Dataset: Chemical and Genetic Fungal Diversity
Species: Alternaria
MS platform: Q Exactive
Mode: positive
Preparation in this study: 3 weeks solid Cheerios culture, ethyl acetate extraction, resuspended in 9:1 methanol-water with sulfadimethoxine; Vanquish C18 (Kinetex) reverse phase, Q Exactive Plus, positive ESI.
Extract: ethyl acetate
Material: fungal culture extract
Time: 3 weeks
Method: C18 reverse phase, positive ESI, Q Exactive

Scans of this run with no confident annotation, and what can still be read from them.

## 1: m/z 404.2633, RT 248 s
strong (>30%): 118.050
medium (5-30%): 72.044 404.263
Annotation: Best ion formula, uncertain: C20H38NO7+. Another ion of the same compound would help confirm this.

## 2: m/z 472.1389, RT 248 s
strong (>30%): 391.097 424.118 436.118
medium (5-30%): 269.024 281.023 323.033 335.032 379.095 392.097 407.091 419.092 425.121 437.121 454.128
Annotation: Mass differences fit H2O to 454.128, 2 H2O to 436.118. No confident formula. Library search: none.

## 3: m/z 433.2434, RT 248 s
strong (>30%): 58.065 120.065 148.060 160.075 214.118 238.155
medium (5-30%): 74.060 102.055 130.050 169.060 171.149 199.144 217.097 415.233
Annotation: [M+H]+ of C22H32N4O5; a weak lead is CC(C)CC1NC(=O)C(C)N(C)C(=O)CNC(=O)C(C(O)c2ccccc2)N(C)C1=O or something close to it.
Chance of each structure for C22H32N4O5 [M+H]+: 0.62 CC(C)CC1NC(=O)C(C)N(C)C(=O)CNC(=O)C(C(O)c2ccccc2)N(C)C1=O; 0.38 something else
Peak assignments: 415.233: C22H31N4O4+ loss of H2O; 238.155: C12H20N3O2+; 217.097: C12H13N2O2+; 214.118: C9H16N3O3+; 199.144: C10H19N2O2+; 171.149: C9H19N2O+; 169.060: C7H9N2O3+; 160.075: C10H10NO+; 148.060: C5H10NO4+; 130.050: C5H8NO3+; 120.065: C4H10NO3+; 102.055: C4H8NO2+; 74.060: C3H8NO+; 58.065: C3H8N+

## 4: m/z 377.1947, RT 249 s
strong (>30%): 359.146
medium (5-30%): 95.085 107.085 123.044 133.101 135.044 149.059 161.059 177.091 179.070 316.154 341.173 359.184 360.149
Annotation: Best ion formula, uncertain: C21H29O6+. Much of the strong signal is not assigned to this ion.

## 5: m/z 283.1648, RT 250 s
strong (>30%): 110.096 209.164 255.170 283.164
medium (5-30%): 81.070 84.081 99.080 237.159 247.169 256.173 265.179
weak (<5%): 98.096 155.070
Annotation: C14H23N2O4+; most likely C14H22N2O4 as [M+H]+. No structure assigned.
Peak assignments: 283.164: precursor; 255.170: C13H23N2O3+ loss of CO; 237.159: C13H21N2O2+ loss of CH2O2; 209.164: C12H21N2O+ loss of C2H2O3; 155.070: C8H11O3+; 110.096: C7H12N+; 99.080: C6H11O+; 98.096: C6H12N+; 84.081: C5H10N+; 81.070: C6H9+

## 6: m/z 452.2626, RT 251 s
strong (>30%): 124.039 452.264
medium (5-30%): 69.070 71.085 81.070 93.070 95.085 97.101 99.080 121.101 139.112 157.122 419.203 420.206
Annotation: Best ion formula, uncertain: C24H38NO7+. This spectrum alone may not be enough to confirm it.
Peak assignments: 452.264: precursor; 157.122: C9H17O2+; 139.112: C9H15O+; 99.080: C6H11O+; 97.101: C7H13+; 95.085: C7H11+; 93.070: C7H9+; 81.070: C6H9+; 71.085: C5H11+; 69.070: C5H9+

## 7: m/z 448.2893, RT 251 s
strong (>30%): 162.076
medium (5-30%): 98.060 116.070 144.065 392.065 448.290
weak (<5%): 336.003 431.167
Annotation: Best ion formula, uncertain: C22H42NO8+. Another ion of the same compound would help confirm this.
Peak assignments: 448.290: precursor; 162.076: C6H12NO4+; 144.065: C6H10NO3+; 116.070: C5H10NO2+; 98.060: C5H8NO+

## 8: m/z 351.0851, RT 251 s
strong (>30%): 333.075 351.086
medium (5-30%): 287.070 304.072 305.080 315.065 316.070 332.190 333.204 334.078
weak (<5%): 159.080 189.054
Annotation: C20H15O6+; most likely C20H14O6 as [M+H]+. No structure assigned.
Chance of each structure for C20H14O6 [M+H]+: 0.10 Stemphyltoxin II, O=C1CCC2(O)c3c(ccc(O)c31)-c1ccc(O)c3c1C2C1OC1C3=O; 0.09 O=C1C=Cc2c3c4c(c(O)ccc4c4ccc(O)c1c24)C(O)C(O)C3O; 0.04 Alteichin, O=C1CC(O)C2c3c(ccc(O)c31)-c1ccc(O)c3c1C2(O)C=CC3=O; 0.77 something else
Peak assignments: 351.086: precursor; 333.075: C20H13O5+ loss of H2O; 315.065: C20H11O4+ loss of 2 H2O; 305.080: C19H13O4+ loss of CH2O2; 287.070: C19H11O3+ loss of CH2O2 + H2O; 189.054: C11H9O3+

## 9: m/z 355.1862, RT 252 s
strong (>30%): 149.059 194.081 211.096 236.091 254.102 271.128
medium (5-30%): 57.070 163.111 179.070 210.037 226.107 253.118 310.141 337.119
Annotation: Best ion formula, uncertain: C17H27N2O6+.
Peak assignments: 271.128: C12H19N2O5+ loss of C5H8O; 254.102: C12H16NO5+; 253.118: C12H17N2O4+; 236.091: C12H14NO4+; 226.107: C11H16NO4+; 211.096: C11H15O4+; 194.081: C10H12NO3+; 179.070: C10H11O3+; 163.111: C11H15O+; 149.059: C9H9O2+; 57.070: C4H9+

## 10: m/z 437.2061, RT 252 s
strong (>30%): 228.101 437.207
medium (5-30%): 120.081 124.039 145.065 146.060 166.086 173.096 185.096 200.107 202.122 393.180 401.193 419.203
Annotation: Best ion formula, uncertain: C25H29N2O5+.
Peak assignments: 437.207: precursor; 393.180: C23H25N2O4+ loss of C2H4O; 228.101: C14H14NO2+; 202.122: C13H16NO+; 200.107: C13H14NO+; 185.096: C13H13O+; 173.096: C12H13O+; 166.086: C9H12NO2+; 146.060: C9H8NO+; 145.065: C10H9O+; 124.039: C6H6NO2+; 120.081: C8H10N+

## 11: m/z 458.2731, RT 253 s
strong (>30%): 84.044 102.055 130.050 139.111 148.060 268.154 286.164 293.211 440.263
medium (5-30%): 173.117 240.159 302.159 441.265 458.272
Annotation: Best ion formula, uncertain: C23H40NO8+. This scan alone may not settle the call.
Peak assignments: 458.272: precursor; 440.263: C23H38NO7+ loss of H2O; 302.159: C14H24NO6+; 293.211: C18H29O3+; 286.164: C14H24NO5+; 268.154: C14H22NO4+; 240.159: C13H22NO3+; 173.117: C9H17O3+; 139.111: C9H15O+

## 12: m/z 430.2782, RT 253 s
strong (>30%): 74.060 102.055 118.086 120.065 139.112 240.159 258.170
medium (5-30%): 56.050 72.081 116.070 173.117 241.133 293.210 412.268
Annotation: Best ion formula, uncertain: C22H40NO7+. This scan alone may not settle the call.
Peak assignments: 412.268: C22H38NO6+ loss of H2O; 293.210: C18H29O3+; 258.170: C13H24NO4+; 240.159: C13H22NO3+; 173.117: C9H17O3+; 139.112: C9H15O+

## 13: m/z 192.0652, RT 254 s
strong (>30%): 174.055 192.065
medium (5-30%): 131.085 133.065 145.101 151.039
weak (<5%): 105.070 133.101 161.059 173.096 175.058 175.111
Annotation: C10H10NO3+; most likely C10H9NO3 as [M+H]+. No structure assigned.
Peak assignments: 192.065: precursor; 174.055: C10H8NO2+ loss of H2O; 151.039: C8H7O3+ loss of C2H3N; 133.065: C9H9O+ loss of CHNO2; 105.070: C8H9+ loss of C2HNO3

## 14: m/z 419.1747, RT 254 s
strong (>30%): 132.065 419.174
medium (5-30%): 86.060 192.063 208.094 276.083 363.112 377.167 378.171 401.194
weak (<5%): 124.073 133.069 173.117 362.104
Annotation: Mass differences fit C4H8 to 363.112. Fragments with one fitting formula: 132.065 C5H10NO3+, 86.060 C4H8NO+. No confident formula. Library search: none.

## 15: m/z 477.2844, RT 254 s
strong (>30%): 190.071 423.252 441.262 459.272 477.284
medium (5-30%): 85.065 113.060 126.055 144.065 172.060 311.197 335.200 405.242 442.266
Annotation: Best ion formula, uncertain: C27H41O7+. This scan alone may not settle the call.
Peak assignments: 477.284: precursor; 459.272: C27H39O6+ loss of H2O; 441.262: C27H37O5+ loss of 2 H2O; 423.252: C27H35O4+ loss of 3 H2O; 405.242: C27H33O3+ loss of H8O4; 113.060: C6H9O2+; 85.065: C5H9O+

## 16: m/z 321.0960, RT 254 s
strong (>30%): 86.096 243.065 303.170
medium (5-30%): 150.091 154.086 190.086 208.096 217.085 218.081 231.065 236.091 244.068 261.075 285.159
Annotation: Mass differences fit C2H4O2 to 261.075. Fragments with one fitting formula: 154.086 C8H12NO2+, 150.091 C9H12NO+, 86.096 C5H12N+. No confident formula. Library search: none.

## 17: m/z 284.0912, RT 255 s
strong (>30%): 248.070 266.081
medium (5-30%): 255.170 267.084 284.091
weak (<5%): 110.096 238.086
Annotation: C16H14NO4+; most likely C16H13NO4 as [M+H]+. No structure assigned.
Peak assignments: 284.091: precursor; 266.081: C16H12NO3+ loss of H2O; 248.070: C16H10NO2+ loss of 2 H2O; 238.086: C15H12NO2+ loss of CH2O2

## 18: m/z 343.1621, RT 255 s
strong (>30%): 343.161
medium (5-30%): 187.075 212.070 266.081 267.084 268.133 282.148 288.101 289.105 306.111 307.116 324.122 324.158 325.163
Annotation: Composition C17H24N2NaO4+; not identified further. This scan alone may not settle the call.

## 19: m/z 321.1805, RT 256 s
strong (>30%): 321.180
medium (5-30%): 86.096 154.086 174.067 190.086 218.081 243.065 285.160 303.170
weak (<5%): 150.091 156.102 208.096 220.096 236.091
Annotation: Likely metal adduct ion.

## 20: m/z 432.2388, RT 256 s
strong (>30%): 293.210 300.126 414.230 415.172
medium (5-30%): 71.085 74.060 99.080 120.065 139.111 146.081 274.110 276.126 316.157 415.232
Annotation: C21H38NO6S+; most likely C21H37NO6S as [M+H]+. No structure assigned.
Peak assignments: 414.230: C21H36NO5S+ loss of H2O; 316.157: C15H26NO4S+; 300.126: C14H22NO4S+; 293.210: C18H29O3+; 276.126: C12H22NO4S+; 274.110: C12H20NO4S+; 146.081: C6H12NO3+; 139.111: C9H15O+; 120.065: C4H10NO3+; 99.080: C6H11O+; 74.060: C3H8NO+; 71.085: C5H11+

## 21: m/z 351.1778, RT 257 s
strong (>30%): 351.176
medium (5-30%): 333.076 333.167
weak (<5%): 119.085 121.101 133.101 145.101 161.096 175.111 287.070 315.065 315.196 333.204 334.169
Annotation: Best ion formula, uncertain: C17H28NaO6+. This scan alone may not settle the call.
Peak assignments: 351.176: precursor; 333.167: C17H26NaO5+ loss of H2O; 175.111: C12H15O+; 161.096: C11H13O+; 145.101: C11H13+; 133.101: C10H13+; 119.085: C9H11+

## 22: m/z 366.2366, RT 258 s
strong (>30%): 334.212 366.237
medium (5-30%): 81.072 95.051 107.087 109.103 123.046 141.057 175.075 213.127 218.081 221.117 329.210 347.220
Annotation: No confident formula. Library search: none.

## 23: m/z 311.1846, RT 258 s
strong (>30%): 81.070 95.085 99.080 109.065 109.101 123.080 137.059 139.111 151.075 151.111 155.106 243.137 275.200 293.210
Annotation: C17H27O5+; most likely C17H26O5 as [M+H]+. No structure assigned.
Peak assignments: 243.137: C16H19O2+ loss of CH8O3; 155.106: C9H15O2+; 151.111: C10H15O+; 151.075: C9H11O2+; 139.111: C9H15O+; 137.059: C8H9O2+; 123.080: C8H11O+; 109.101: C8H13+; 109.065: C7H9O+; 99.080: C6H11O+; 95.085: C7H11+; 81.070: C6H9+

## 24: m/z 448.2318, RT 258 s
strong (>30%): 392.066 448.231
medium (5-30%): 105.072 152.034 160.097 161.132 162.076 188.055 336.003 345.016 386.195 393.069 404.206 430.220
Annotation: Best ion formula, uncertain: C24H34NO7+. This scan alone may not settle the call. Much of the strong signal is not assigned to this ion.

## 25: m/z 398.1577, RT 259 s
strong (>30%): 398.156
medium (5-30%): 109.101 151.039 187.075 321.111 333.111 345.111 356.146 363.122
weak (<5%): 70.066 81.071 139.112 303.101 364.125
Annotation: Fragments with one fitting formula: 139.112 C9H15O+, 109.101 C8H13+. No confident formula. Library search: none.

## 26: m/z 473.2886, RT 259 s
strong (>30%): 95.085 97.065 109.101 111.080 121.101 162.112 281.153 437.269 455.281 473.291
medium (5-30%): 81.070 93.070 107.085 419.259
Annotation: Best ion formula, uncertain: C28H41O6+.
Peak assignments: 473.291: precursor; 437.269: C28H37O4+ loss of 2 H2O; 281.153: C19H21O2+; 111.080: C7H11O+; 109.101: C8H13+; 107.085: C8H11+; 97.065: C6H9O+; 95.085: C7H11+; 93.070: C7H9+; 81.070: C6H9+

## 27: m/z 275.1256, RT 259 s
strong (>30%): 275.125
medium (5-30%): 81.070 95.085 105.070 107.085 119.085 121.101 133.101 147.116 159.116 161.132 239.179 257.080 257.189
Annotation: Best ion formula, uncertain: C14H20NaO4+.
Peak assignments: 275.125: precursor; 161.132: C12H17+; 159.116: C12H15+; 147.116: C11H15+; 133.101: C10H13+; 119.085: C9H11+; 107.085: C8H11+; 105.070: C8H9+; 95.085: C7H11+; 81.070: C6H9+

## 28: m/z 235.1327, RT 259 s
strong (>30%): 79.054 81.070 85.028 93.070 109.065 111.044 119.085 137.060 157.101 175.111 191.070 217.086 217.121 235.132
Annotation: Composition C14H19O3+; not identified further.
Peak assignments: 235.132: precursor; 217.121: C14H17O2+ loss of H2O; 191.070: C11H11O3+ loss of C3H8; 175.111: C12H15O+ loss of C2H4O2; 157.101: C12H13+ loss of C2H6O3; 137.060: C8H9O2+ loss of C6H10O; 119.085: C9H11+; 111.044: C6H7O2+; 109.065: C7H9O+; 93.070: C7H9+; 85.028: C4H5O2+; 81.070: C6H9+; 79.054: C6H7+

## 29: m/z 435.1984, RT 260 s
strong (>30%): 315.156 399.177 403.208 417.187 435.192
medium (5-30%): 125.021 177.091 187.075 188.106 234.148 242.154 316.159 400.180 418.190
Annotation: Mass differences fit H2O to 417.187, 2 H2O to 399.177. No confident formula. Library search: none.
